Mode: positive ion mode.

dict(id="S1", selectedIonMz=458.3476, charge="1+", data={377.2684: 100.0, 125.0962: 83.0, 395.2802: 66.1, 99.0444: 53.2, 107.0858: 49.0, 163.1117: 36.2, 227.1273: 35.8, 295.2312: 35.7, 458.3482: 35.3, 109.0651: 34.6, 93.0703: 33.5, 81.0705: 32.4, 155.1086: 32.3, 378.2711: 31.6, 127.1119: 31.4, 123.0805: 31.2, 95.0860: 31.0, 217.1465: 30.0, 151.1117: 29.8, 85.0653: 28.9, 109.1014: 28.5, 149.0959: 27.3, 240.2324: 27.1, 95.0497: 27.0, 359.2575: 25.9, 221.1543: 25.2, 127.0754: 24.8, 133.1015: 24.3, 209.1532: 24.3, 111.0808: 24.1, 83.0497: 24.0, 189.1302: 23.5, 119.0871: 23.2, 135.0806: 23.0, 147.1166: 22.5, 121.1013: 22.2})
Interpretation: Candidate ion formulas, none certain: C25H48NO6+ (score 0.73, explains 86%). Under C25H48NO6+: peaks explained: 395.2802 C23H39O5+, 377.2684 C23H37O4+, 359.2575 C23H35O3+, 240.2324 C15H30NO+, 227.1273 C12H19O4+, 221.1543 C14H21O2+, 209.1532 C13H21O2+, 163.1117 C11H15O+, 151.1117 C10H15O+, 149.0959 C10H13O+, 147.1166 C11H15+, 135.0806 C9H11O+, 133.1015 C10H13+, 127.1119 C8H15O+, 127.0754 C7H11O2+, 125.0962 C8H13O+, 123.0805 C8H11O+, 121.1013 C9H13+, 111.0808 C7H11O+, 109.1014 C8H13+, 109.0651 C7H9O+, 107.0858 C8H11+, 99.0444 C5H7O2+, 95.0860 C7H11+, 95.0497 C6H7O+, 93.0703 C7H9+, 85.0653 C5H9O+, 83.0497 C5H7O+, 81.0705 C6H9+. RT 4.2 min.

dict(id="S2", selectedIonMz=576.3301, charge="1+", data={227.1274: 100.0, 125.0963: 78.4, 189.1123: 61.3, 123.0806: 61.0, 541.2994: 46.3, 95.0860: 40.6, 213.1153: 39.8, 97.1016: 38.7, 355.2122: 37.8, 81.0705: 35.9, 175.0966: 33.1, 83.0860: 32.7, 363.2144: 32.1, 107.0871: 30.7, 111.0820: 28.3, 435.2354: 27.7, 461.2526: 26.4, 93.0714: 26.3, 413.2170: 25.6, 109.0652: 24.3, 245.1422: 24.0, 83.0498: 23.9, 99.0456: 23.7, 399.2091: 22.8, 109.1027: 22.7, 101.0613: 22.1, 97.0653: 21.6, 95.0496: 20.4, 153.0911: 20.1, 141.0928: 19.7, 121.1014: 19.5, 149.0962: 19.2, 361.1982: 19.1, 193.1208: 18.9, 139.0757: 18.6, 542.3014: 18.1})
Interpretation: Fragments with one fitting formula: 149.0962 C10H13O+, 139.0757 C8H11O2+, 125.0963 C8H13O+, 123.0806 C8H11O+, 121.1014 C9H13+, 109.0652 C7H9O+, 97.1016 C7H13+, 97.0653 C6H9O+, 95.0860 C7H11+, 95.0496 C6H7O+, 83.0860 C6H11+, 83.0498 C5H7O+, 81.0705 C6H9+. RT 4.5 min.

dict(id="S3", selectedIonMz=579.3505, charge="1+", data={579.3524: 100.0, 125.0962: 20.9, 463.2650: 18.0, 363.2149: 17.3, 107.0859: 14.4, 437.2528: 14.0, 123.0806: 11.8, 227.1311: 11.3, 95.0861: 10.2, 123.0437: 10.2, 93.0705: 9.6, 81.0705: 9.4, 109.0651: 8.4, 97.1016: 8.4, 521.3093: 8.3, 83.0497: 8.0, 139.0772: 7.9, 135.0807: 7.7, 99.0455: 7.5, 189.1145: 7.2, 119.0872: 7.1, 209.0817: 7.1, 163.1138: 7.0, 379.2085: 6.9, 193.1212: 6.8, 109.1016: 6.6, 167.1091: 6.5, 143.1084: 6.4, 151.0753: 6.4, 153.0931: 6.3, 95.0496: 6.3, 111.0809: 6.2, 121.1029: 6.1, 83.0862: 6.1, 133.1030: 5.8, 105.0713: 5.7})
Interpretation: Fragments with one fitting formula: 135.0807 C9H11O+, 125.0962 C8H13O+, 123.0806 C8H11O+, 111.0809 C7H11O+, 109.1016 C8H13+, 109.0651 C7H9O+, 107.0859 C8H11+, 97.1016 C7H13+, 95.0861 C7H11+, 95.0496 C6H7O+, 93.0705 C7H9+, 83.0862 C6H11+, 83.0497 C5H7O+, 81.0705 C6H9+. RT 4.5 min.

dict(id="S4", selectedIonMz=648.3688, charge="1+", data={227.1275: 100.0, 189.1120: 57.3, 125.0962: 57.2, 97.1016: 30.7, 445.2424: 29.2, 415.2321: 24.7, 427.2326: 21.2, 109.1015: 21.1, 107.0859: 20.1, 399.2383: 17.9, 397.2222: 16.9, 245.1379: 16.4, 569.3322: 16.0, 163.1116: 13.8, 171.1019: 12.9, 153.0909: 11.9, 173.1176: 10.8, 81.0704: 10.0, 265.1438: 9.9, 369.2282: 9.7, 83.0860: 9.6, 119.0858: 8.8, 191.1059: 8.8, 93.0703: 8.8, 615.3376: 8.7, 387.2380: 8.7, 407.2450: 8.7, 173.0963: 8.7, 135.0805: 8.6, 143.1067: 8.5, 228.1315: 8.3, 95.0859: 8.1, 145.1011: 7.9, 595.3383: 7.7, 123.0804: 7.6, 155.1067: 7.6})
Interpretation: Fragments with one fitting formula: 173.1176 C9H17O3+, 171.1019 C9H15O3+, 163.1116 C11H15O+, 155.1067 C9H15O2+, 145.1011 C11H13+, 143.1067 C8H15O2+, 135.0805 C9H11O+, 125.0962 C8H13O+, 123.0804 C8H11O+, 119.0858 C9H11+, 109.1015 C8H13+, 107.0859 C8H11+, 97.1016 C7H13+, 95.0859 C7H11+, 93.0703 C7H9+, 83.0860 C6H11+, 81.0704 C6H9+. RT 4.7 min.

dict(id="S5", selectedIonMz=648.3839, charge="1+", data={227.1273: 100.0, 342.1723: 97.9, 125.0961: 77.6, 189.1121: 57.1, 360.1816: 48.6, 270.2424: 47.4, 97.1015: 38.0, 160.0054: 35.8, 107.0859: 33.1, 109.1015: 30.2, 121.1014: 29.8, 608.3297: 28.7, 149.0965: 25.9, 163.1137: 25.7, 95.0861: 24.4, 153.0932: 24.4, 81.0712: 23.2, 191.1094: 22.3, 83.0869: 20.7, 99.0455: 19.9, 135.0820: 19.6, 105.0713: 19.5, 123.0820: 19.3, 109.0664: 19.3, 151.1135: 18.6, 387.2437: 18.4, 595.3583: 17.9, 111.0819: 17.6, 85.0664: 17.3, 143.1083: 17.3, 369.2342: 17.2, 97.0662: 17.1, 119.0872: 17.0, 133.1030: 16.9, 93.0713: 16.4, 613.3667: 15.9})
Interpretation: Fragments with one fitting formula: 149.0965 C10H13O+, 125.0961 C8H13O+, 121.1014 C9H13+, 109.1015 C8H13+, 107.0859 C8H11+, 97.1015 C7H13+, 95.0861 C7H11+. RT 4.9 min.

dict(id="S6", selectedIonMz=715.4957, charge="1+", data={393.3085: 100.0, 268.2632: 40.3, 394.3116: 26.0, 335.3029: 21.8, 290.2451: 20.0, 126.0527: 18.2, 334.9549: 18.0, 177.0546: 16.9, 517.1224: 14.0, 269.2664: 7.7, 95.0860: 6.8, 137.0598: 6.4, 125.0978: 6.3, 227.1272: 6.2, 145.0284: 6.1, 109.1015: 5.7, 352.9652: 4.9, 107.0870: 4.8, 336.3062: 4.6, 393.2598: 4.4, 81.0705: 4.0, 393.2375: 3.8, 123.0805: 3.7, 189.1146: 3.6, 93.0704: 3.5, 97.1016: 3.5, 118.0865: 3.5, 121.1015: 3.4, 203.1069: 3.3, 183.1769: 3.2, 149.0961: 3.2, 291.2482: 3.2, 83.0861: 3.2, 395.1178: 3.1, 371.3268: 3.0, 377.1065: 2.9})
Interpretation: Fragments with one fitting formula: 109.1015 C8H13+, 95.0860 C7H11+. RT 4.9 min.

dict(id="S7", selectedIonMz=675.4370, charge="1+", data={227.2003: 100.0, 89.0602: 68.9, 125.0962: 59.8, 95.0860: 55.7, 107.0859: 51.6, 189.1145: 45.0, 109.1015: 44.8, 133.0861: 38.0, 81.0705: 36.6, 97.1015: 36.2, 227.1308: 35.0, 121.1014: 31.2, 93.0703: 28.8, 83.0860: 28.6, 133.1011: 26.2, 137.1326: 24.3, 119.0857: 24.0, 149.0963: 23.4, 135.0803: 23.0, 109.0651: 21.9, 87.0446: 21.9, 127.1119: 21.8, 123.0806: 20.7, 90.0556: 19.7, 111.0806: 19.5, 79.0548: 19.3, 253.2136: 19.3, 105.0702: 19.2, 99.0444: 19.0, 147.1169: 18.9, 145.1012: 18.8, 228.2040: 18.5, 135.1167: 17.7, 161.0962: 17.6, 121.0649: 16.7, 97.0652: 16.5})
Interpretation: Fragments with one fitting formula: 149.0963 C10H13O+, 147.1169 C11H15+, 145.1012 C11H13+, 137.1326 C10H17+, 135.1167 C10H15+, 135.0803 C9H11O+, 133.1011 C10H13+, 133.0861 C6H13O3+, 127.1119 C8H15O+, 125.0962 C8H13O+, 123.0806 C8H11O+, 121.1014 C9H13+, 121.0649 C8H9O+, 119.0857 C9H11+, 111.0806 C7H11O+, 109.1015 C8H13+, 109.0651 C7H9O+, 107.0859 C8H11+, 105.0702 C8H9+, 99.0444 C5H7O2+, 97.1015 C7H13+, 97.0652 C6H9O+, 95.0860 C7H11+, 93.0703 C7H9+, 90.0556 C3H8NO2+, 89.0602 C4H9O2+, 87.0446 C4H7O2+, 83.0860 C6H11+, 81.0705 C6H9+, 79.0548 C6H7+. Possible markers: 133.0861 (polyethylene glycol unit), 89.0602 (polyethylene glycol unit). RT 5.2 min.

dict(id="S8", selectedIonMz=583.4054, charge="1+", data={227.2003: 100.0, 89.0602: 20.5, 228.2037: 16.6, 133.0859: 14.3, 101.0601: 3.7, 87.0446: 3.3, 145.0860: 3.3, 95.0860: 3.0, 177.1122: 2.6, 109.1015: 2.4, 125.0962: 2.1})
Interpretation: Tentative composition C29H59O11+. Estimated probability 0.83. RT 5.3 min.
Peak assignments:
- 227.2003 = C14H27O2+
- 133.0859 = C6H13O3+
- 89.0602 = C4H9O2+

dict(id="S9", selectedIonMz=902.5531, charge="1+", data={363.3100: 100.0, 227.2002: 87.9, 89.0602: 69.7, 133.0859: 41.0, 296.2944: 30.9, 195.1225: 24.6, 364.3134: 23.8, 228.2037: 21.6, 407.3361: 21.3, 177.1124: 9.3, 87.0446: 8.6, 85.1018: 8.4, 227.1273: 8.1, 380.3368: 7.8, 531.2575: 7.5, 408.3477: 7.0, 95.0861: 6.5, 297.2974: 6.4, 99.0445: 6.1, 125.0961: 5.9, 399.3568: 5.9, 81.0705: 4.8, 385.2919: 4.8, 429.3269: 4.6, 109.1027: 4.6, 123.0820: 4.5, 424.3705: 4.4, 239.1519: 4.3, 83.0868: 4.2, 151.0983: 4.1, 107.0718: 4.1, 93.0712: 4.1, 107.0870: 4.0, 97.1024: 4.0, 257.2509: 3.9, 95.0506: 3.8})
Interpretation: Likely CCCCCCCCCCCCOCCOCCOCCOCCOS(=O)(=O)O or a close isomer (C20H42O8S, [2M+NH4]+). Another ion of the same compound would help confirm this. Estimated probability 0.71. RT 5.3 min.
Peak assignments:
- 408.3477 = C25H46NO3+
- 407.3361 = C22H47O6+
- 385.2919 = C26H41S+
- 363.3100 = C20H43O5+
- 296.2944 = C19H38NO+
- 227.2002 = C14H27O2+
- 227.1273 = C12H19O4+
- 195.1225 = C8H19O5+
- 177.1124 = C8H17O4+
- 133.0859 = C6H13O3+
- 125.0961 = C8H13O+
- 99.0445 = C5H7O2+
- 95.0861 = C7H11+
- 89.0602 = C4H9O2+
- 87.0446 = C4H7O2+
- 85.1018 = C6H13+
- 81.0705 = C6H9+

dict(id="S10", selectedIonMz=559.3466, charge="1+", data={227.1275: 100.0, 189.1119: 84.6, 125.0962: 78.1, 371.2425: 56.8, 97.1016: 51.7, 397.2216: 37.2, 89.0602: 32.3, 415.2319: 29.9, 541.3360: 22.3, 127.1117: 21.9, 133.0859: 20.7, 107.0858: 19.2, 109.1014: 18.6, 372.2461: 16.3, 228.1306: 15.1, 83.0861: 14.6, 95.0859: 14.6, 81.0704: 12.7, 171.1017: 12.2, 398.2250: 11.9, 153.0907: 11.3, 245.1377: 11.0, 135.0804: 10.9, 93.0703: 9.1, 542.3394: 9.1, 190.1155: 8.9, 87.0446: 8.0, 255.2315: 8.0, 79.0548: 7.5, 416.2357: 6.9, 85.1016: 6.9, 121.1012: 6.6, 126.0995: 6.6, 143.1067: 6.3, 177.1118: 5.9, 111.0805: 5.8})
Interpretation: Tentative composition C29H51O10+. RT 5.4 min.
Peak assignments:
- 541.3360 = C29H49O9+ (H2O lost)
- 415.2319 = C21H35O8+ (C8H16O2 lost)
- 397.2216 = C21H33O7+ (C8H18O3 lost)
- 371.2425 = C20H35O6+ (C9H16O4 lost)
- 255.2315 = C16H31O2+
- 245.1377 = C12H21O5+
- 227.1275 = C12H19O4+
- 189.1119 = C9H17O4+
- 177.1118 = C8H17O4+
- 171.1017 = C9H15O3+
- 153.0907 = C9H13O2+
- 143.1067 = C8H15O2+
- 135.0804 = C9H11O+
- 133.0859 = C6H13O3+
- 127.1117 = C8H15O+
- 125.0962 = C8H13O+
- 121.1012 = C9H13+
- 111.0805 = C7H11O+
- 109.1014 = C8H13+
- 107.0858 = C8H11+
- 97.1016 = C7H13+
- 95.0859 = C7H11+
- 93.0703 = C7H9+
- 89.0602 = C4H9O2+
- 87.0446 = C4H7O2+
- 85.1016 = C6H13+
- 83.0861 = C6H11+
- 81.0704 = C6H9+
- 79.0548 = C6H7+

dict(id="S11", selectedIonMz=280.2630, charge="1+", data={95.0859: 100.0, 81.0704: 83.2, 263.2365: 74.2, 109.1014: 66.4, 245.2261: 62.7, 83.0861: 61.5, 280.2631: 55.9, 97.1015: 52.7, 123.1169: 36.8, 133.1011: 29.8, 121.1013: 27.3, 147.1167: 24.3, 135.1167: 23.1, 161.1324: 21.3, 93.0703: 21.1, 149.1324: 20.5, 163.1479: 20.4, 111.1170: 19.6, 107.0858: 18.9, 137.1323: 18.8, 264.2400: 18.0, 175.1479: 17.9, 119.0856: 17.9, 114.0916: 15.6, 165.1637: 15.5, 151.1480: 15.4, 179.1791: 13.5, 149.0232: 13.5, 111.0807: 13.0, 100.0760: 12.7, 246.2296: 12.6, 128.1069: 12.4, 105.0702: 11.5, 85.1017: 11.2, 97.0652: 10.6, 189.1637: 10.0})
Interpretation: Likely the lipid FA 18:2 amide (C18H33NO, [M+H]+). Estimated probability 0.79. RT 5.6 min.
Peak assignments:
- 280.2631 = precursor
- 263.2365 = C18H31O+ (NH3 lost)
- 245.2261 = C18H29+ (H2O + NH3 lost)
- 179.1791 = C13H23+ (C5H11NO lost)
- 165.1637 = C12H21+ (C6H13NO lost)
- 163.1479 = C12H19+ (C6H15NO lost)
- 151.1480 = C11H19+ (C7H15NO lost)
- 149.1324 = C11H17+ (C7H17NO lost)
- 147.1167 = C11H15+ (C7H19NO lost)
- 137.1323 = C10H17+ (C8H17NO lost)
- 135.1167 = C10H15+ (C8H19NO lost)
- 133.1011 = C10H13+ (C8H21NO lost)
- 128.1069 = C7H14NO+ (C11H20 lost)
- 123.1169 = C9H15+ (C9H19NO lost)
- 121.1013 = C9H13+ (C9H21NO lost)
- 119.0856 = C9H11+ (C9H23NO lost)
- 114.0916 = C6H12NO+ (C12H22 lost)
- 111.1170 = C8H15+ (C10H19NO lost)
- 111.0807 = C7H11O+ (C11H23N lost)
- 109.1014 = C8H13+ (C10H21NO lost)
- 107.0858 = C8H11+ (C10H23NO lost)
- 105.0702 = C8H9+ (C10H25NO lost)
- 100.0760 = C5H10NO+ (C13H24 lost)
- 97.1015 = C7H13+ (C11H21NO lost)
- 97.0652 = C6H9O+ (C12H25N lost)
- 95.0859 = C7H11+ (C11H23NO lost)
- 93.0703 = C7H9+ (C11H25NO lost)
- 85.1017 = C6H13+ (C12H21NO lost)
- 83.0861 = C6H11+ (C12H23NO lost)
- 81.0704 = C6H9+ (C12H25NO lost)

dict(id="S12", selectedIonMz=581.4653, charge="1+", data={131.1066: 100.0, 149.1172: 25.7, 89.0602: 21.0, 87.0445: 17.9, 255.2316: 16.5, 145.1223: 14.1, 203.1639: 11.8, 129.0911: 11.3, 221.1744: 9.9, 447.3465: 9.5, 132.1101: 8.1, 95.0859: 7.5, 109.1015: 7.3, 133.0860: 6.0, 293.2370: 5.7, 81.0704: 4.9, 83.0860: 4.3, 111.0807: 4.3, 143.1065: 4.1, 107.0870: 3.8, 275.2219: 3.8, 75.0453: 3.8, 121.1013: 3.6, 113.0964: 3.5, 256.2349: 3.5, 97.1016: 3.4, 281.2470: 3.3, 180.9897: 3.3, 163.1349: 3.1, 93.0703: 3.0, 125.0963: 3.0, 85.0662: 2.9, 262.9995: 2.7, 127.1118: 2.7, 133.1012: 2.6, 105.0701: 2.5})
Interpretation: Fragments with one fitting formula: 149.1172 C7H17O3+, 145.1223 C8H17O2+, 133.0860 C6H13O3+, 131.1066 C7H15O2+, 129.0911 C7H13O2+, 109.1015 C8H13+, 95.0859 C7H11+, 89.0602 C4H9O2+, 87.0445 C4H7O2+. Possible markers: 89.0602 (polyethylene glycol unit). RT 5.7 min.

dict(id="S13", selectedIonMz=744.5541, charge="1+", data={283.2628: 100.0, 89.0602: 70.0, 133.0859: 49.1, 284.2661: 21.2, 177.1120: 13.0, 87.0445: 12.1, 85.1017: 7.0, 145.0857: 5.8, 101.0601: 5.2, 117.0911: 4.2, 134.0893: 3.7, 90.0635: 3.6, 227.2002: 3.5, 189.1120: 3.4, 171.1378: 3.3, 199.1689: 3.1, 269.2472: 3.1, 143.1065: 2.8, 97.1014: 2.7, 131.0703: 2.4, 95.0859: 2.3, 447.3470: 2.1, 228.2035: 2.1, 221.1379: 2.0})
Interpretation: Tentative composition C38H79O13+. The selected precursor is its M+1 isotope peak. Estimated probability 0.72. RT 5.7 min.

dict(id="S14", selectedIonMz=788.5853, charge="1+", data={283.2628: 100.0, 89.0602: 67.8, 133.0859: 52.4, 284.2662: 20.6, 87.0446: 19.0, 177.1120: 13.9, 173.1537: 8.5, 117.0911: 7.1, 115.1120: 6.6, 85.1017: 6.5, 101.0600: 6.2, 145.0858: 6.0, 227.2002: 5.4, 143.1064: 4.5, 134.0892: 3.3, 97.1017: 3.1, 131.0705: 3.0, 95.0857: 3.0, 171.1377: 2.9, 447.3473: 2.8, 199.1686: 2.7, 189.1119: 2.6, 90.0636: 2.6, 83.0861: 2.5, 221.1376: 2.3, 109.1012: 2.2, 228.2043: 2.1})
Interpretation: Fragments with one fitting formula: 173.1537 C10H21O2+, 145.0858 C7H13O3+, 133.0859 C6H13O3+, 117.0911 C6H13O2+, 115.1120 C7H15O+, 101.0600 C5H9O2+, 89.0602 C4H9O2+, 87.0446 C4H7O2+, 85.1017 C6H13+. Possible markers: 133.0859 (polyethylene glycol unit), 89.0602 (polyethylene glycol unit). RT 5.7 min.

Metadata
Source: Homo sapiens
Instrument: Q Exactive
Preparation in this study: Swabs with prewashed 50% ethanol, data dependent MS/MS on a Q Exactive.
Material: skin or object surface swab
Extract: 50% ethanol swab
Dataset: MS Group 4 Person 4.1 through 4.4
